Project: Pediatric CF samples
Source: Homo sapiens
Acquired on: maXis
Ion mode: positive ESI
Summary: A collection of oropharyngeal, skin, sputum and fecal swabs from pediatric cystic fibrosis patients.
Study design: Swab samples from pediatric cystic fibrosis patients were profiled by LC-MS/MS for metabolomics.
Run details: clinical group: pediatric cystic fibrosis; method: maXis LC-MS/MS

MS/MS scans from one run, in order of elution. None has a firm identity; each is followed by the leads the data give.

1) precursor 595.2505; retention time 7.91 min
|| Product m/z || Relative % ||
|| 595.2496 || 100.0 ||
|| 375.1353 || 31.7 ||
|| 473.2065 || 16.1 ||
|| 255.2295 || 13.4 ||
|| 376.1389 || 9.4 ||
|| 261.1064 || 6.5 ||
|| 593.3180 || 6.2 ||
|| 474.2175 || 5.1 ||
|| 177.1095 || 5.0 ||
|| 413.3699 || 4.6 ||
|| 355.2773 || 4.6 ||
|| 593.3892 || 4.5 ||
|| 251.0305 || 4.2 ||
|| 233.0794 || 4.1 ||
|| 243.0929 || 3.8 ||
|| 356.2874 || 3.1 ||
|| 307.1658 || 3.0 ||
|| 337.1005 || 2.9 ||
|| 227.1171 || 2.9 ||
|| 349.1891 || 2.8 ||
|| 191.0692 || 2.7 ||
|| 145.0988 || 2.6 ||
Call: Ion formula probably C31H40NaO10+. This scan alone may not settle the call.

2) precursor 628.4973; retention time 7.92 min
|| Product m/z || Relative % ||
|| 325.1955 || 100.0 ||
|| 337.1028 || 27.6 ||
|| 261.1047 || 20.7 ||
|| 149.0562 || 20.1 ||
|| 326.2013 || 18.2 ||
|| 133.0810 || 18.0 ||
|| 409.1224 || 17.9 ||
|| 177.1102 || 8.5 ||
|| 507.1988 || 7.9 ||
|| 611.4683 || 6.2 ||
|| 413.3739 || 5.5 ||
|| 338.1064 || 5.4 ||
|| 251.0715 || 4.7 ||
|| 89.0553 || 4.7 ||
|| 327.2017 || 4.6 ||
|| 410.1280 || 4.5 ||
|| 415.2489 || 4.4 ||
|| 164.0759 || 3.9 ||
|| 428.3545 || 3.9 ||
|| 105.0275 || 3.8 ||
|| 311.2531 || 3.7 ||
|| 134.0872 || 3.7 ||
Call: Ion formula probably C32H70NO10+.

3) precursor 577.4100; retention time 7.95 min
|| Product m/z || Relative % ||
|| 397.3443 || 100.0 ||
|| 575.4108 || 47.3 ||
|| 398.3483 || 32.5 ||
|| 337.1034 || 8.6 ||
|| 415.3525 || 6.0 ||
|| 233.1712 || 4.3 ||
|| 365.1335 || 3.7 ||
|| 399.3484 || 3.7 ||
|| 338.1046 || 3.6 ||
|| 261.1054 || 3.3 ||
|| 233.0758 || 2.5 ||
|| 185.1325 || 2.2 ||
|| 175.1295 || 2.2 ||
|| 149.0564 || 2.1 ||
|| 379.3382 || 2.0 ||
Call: Ion formula probably C34H57O7+. This scan alone may not settle the call. Estimated probability 0.70.
Peaks:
  397.3443 = C28H45O+
Structure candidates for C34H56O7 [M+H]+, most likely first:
  0.11 CC(C)C(C)CCC(C)C1CCC2C3CC=C4CC(OC5OC(CO)C(O)C(O)C5O)CCC4(C)C3C(=O)CC12C
  0.07 CC1CCC2(CC3CC4C5CCC6CC(OC7OC(CO)C(O)C(O)C7O)CCC6(C)C5CCC4(C)C3C2C)OC1
  0.82 something else

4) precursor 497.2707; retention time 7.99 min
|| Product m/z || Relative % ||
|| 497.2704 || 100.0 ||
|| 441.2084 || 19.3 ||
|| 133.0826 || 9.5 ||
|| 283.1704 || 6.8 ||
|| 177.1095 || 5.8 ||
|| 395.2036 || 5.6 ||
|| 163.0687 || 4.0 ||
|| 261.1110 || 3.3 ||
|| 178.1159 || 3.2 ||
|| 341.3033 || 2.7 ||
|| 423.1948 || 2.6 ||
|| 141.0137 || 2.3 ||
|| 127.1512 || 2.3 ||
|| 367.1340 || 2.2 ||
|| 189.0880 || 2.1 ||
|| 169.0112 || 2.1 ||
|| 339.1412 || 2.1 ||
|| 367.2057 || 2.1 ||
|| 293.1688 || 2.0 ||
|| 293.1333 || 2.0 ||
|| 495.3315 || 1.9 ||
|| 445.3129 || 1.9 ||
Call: The ion is C24H42NaO9+. Another ion of the same compound would help confirm this.

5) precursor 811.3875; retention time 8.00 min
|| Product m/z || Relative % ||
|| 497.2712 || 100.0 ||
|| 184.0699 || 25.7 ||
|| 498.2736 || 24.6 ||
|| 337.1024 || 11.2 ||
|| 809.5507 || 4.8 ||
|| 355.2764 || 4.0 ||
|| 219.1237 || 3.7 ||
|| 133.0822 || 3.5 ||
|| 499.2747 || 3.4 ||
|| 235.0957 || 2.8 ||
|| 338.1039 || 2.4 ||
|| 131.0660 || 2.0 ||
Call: Ion C42H60NaO14+, likely [M+Na]+ of C42H60O14; structure open. Estimated probability 0.75.
Peaks:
  337.1024 = C18H18NaO5+

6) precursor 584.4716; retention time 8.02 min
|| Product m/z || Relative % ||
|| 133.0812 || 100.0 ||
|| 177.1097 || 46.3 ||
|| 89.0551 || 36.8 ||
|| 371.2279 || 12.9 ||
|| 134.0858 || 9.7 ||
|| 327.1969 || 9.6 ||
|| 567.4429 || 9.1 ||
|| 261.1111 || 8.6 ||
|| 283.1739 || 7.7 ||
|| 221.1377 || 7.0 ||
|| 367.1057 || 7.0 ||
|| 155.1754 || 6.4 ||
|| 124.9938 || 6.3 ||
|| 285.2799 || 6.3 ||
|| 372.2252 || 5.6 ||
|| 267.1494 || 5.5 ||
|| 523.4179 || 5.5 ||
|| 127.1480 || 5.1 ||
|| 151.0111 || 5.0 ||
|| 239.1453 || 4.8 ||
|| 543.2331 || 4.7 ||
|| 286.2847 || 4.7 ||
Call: Ion formula probably C30H66NO9+. Some main peaks are unassigned, so the spectrum may be mixed.

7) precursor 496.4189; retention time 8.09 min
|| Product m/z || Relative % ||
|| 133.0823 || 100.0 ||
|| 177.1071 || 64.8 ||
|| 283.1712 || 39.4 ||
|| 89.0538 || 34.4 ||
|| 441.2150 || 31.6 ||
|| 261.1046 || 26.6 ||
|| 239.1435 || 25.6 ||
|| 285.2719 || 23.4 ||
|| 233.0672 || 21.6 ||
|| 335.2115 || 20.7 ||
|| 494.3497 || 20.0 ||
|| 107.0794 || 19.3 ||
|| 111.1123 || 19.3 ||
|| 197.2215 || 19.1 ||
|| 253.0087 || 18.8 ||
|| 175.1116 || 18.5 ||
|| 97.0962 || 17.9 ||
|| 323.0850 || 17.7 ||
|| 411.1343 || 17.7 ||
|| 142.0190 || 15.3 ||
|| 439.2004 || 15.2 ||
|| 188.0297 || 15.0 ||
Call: Ion C26H58NO7+, likely [M+NH4]+ of C26H54O7; structure open. Some main peaks are unassigned, so the spectrum may be mixed.

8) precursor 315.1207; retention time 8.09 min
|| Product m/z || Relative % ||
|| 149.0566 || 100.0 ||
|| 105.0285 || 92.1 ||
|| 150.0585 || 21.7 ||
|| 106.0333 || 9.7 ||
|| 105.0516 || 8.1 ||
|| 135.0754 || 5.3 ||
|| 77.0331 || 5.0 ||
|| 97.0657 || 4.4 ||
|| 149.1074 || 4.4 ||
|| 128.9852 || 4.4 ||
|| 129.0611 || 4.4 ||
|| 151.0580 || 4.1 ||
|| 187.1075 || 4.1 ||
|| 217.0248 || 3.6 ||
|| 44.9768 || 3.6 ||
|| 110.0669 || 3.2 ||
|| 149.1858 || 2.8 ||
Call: The ion is C18H19O5+. This scan alone may not settle the call. Some main peaks are unassigned, so the spectrum may be mixed.

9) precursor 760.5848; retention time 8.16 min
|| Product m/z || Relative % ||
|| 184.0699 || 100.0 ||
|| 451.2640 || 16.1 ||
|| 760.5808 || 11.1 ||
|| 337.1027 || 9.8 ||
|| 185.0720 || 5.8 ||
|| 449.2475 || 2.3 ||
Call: Ion formula probably C42H83NO8P+. This scan alone may not settle the call.

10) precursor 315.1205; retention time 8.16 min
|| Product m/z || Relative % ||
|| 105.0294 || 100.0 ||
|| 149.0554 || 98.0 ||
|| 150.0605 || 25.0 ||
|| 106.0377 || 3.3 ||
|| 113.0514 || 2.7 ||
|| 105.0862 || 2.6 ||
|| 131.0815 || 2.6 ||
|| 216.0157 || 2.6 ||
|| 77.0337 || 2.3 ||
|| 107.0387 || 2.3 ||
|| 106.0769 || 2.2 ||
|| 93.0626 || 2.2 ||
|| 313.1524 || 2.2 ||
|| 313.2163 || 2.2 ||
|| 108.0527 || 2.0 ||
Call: The ion is C18H19O5+. This scan alone may not settle the call. Some main peaks are unassigned, so the spectrum may be mixed.

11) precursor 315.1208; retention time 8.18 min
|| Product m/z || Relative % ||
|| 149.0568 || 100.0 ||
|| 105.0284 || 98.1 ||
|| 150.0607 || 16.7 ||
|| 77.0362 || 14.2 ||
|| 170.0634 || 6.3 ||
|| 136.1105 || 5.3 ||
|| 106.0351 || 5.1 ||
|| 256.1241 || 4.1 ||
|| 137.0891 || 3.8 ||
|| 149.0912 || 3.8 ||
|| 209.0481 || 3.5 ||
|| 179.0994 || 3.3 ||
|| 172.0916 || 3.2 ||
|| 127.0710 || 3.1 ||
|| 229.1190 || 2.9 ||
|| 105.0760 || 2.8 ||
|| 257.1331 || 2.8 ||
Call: The ion is C18H19O5+. This scan alone may not settle the call. Some main peaks are unassigned, so the spectrum may be mixed.

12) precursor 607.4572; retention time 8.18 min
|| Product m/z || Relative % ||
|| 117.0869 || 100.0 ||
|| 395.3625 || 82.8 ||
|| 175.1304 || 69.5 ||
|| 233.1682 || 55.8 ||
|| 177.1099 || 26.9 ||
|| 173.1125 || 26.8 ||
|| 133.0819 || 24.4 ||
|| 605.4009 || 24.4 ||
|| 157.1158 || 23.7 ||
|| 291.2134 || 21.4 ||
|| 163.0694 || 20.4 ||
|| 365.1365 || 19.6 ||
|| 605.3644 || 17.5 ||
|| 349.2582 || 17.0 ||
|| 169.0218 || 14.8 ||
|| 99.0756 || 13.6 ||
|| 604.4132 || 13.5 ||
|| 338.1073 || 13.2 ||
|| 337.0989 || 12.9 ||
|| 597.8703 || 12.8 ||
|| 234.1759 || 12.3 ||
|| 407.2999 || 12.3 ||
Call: Ion formula probably C36H63O7+. This scan alone may not settle the call. Some main peaks are unassigned, so the spectrum may be mixed.

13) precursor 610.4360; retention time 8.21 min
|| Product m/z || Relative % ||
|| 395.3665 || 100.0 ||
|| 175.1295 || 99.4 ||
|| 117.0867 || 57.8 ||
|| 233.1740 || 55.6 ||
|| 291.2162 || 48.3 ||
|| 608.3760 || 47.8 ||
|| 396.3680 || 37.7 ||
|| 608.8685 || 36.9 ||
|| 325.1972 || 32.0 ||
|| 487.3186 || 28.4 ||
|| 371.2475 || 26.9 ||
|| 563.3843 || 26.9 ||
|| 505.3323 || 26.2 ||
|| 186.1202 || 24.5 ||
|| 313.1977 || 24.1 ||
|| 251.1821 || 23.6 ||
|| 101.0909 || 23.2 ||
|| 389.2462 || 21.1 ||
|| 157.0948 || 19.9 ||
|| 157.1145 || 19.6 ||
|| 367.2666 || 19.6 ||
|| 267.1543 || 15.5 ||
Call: Formula: undetermined. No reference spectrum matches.

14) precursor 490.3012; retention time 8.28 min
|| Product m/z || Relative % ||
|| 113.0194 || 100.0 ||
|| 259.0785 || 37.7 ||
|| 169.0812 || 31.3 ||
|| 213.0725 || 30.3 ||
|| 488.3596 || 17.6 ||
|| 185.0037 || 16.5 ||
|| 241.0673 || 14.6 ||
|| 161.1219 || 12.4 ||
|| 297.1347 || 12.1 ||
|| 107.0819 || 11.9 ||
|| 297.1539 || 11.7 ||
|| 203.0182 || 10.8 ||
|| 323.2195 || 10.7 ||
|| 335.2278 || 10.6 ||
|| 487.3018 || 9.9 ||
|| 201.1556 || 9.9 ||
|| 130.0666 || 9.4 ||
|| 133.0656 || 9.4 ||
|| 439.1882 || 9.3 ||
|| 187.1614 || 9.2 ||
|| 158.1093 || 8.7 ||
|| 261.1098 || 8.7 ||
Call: Ion formula probably C24H44NO9+. This scan alone may not settle the call. Some main peaks are unassigned, so the spectrum may be mixed.

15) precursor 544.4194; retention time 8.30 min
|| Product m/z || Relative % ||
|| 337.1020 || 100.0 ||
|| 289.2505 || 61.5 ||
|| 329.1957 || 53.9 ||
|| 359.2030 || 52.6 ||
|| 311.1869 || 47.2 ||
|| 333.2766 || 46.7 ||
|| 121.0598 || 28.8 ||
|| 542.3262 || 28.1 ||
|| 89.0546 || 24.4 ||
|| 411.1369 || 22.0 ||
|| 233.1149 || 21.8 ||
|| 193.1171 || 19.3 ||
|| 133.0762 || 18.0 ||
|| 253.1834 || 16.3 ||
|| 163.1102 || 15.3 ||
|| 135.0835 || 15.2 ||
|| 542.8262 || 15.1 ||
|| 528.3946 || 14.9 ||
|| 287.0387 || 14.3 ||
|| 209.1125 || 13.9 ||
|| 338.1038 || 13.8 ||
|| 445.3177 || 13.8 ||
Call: Ion formula probably C30H58NO7+. This scan alone may not settle the call. Some main peaks are unassigned, so the spectrum may be mixed.

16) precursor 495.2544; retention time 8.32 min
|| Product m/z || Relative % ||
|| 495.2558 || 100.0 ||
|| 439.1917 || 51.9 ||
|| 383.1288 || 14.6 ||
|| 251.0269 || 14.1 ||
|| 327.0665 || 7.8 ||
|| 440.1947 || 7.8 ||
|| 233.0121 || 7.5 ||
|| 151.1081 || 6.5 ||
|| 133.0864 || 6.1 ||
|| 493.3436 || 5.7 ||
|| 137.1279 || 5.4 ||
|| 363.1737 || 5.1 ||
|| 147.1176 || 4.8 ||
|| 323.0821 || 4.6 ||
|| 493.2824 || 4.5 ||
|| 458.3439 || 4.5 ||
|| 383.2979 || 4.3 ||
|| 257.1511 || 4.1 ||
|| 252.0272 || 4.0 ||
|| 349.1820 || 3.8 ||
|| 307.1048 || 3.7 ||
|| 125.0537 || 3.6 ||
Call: Losses from the precursor: C4H8 to 439.1917. Formula: undetermined. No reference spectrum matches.

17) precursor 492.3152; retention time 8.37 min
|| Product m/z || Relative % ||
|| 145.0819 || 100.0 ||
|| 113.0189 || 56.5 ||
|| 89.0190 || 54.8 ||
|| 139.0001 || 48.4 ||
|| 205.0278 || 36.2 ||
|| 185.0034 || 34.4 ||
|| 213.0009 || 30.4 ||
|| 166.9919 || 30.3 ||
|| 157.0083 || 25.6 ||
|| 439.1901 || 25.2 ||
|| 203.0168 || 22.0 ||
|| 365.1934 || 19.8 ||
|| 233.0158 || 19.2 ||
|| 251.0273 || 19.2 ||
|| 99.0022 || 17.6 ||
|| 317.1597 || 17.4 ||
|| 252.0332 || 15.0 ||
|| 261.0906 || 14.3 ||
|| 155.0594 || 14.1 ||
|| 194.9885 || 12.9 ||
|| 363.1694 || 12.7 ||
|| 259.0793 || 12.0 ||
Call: The ion is C24H46NO9+. This scan alone may not settle the call. Some main peaks are unassigned, so the spectrum may be mixed.

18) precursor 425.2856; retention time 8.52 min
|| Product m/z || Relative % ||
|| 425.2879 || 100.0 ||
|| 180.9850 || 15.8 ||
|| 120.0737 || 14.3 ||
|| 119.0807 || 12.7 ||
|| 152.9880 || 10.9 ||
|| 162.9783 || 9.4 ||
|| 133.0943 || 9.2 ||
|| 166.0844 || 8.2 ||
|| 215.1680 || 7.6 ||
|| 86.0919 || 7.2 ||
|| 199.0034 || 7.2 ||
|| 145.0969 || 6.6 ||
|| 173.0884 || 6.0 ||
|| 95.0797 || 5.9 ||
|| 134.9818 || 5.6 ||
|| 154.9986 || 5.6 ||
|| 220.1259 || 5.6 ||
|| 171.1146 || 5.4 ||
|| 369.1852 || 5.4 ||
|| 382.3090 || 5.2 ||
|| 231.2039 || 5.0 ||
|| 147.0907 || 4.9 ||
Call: Ion formula probably C22H42NaO6+. This scan alone may not settle the call.

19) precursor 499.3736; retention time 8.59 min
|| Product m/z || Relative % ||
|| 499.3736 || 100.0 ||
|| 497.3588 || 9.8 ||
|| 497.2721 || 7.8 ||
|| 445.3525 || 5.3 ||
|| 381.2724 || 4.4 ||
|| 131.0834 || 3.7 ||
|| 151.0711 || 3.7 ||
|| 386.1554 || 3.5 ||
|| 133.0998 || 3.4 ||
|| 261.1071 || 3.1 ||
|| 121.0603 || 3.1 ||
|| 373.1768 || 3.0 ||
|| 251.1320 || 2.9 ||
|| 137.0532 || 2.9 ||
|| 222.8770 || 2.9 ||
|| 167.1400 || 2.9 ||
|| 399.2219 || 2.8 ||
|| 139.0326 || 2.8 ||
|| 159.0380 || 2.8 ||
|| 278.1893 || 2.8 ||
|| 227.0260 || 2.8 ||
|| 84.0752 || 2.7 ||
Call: Ion formula probably C30H52NaO4+. This scan alone may not settle the call.

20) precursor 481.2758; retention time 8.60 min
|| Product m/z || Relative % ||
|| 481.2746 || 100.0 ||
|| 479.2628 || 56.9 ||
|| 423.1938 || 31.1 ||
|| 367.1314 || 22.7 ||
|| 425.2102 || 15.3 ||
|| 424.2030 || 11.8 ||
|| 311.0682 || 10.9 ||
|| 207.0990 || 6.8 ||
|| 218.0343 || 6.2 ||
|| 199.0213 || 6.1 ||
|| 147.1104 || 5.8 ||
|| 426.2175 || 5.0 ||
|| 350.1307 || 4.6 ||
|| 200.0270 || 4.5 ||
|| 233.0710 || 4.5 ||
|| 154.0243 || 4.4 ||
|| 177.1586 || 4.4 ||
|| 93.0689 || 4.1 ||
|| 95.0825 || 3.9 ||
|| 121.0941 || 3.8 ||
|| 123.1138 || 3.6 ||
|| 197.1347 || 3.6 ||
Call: Ion formula probably C24H42NaO8+. Another ion of the same compound would help confirm this.

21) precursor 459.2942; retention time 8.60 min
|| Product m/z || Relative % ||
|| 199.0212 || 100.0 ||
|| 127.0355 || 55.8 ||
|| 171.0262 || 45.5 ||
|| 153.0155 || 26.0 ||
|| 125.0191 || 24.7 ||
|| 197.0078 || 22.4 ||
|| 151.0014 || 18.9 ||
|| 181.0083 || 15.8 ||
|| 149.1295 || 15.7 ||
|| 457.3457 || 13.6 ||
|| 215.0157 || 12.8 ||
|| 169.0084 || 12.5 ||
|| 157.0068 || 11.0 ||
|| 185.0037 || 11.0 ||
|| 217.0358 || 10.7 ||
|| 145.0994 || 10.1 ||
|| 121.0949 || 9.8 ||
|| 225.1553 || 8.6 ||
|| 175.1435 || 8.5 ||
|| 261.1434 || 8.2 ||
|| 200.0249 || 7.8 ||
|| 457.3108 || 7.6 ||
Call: The ion is C24H43O8+. This scan alone may not settle the call. Some main peaks are unassigned, so the spectrum may be mixed.

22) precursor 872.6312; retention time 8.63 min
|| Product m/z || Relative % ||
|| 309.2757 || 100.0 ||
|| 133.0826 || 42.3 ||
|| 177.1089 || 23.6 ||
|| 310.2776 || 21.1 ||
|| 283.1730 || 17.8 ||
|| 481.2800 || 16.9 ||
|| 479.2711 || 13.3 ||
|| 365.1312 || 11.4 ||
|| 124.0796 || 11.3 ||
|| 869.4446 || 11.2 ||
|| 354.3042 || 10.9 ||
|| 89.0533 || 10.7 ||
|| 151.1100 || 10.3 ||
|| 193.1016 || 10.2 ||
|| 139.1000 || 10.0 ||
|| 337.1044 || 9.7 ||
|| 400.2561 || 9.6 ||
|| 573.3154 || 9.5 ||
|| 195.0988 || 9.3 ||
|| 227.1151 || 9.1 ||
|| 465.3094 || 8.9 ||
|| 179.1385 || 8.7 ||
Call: Ion formula probably C44H90NO15+. This scan alone may not settle the call. Some main peaks are unassigned, so the spectrum may be mixed.
